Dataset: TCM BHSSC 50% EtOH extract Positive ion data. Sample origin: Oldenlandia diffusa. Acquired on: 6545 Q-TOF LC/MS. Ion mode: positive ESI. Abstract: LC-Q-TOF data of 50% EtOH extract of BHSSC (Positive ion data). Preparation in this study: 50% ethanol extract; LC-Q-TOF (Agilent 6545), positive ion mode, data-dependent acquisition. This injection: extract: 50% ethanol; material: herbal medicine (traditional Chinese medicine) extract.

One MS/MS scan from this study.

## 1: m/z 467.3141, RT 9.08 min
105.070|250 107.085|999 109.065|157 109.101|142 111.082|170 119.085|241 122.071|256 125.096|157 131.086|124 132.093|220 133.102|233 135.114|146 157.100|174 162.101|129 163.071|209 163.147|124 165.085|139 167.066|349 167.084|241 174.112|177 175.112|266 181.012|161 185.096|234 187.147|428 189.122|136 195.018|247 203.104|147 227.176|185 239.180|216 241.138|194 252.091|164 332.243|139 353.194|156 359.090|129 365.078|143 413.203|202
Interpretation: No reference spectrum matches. No formula scored well. Fragments with one fitting formula: 131.086 C10H11+, 109.101 C8H13+, 105.070 C8H9+.
